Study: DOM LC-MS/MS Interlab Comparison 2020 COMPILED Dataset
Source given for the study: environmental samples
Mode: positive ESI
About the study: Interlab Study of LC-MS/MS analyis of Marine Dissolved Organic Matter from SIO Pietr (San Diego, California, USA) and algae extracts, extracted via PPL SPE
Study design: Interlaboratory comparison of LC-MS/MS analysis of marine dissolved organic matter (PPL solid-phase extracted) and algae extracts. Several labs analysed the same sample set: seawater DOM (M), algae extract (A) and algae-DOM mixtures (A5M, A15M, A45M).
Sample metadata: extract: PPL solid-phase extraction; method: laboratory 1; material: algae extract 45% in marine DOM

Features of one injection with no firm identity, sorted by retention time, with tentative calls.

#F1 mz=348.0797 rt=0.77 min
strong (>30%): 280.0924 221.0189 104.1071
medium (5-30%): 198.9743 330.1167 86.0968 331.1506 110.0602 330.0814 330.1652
Small ions: 110.0602 C6H8NO+, 104.1071 C5H14NO+, 86.0968 C5H12N+. Often a marker: 104.1071 (choline); isomers are possible.

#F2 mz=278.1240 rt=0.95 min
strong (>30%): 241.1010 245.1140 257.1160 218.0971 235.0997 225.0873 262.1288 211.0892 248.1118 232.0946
No confident match or formula.

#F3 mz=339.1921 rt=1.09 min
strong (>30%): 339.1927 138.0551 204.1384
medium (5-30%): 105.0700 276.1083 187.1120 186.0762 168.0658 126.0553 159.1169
Formula candidates: C17H27N2O5+, score 0.86. The first would be C17H26N2O5 as [M+H]+. Assuming C17H27N2O5+: peaks explained: 204.1384 C13H18NO+, 187.1120 C13H15O+, 186.0762 C8H12NO4+, 168.0658 C8H10NO3+, 159.1169 C12H15+, 138.0551 C7H8NO2+, 126.0553 C6H8NO2+, 105.0700 C8H9+.
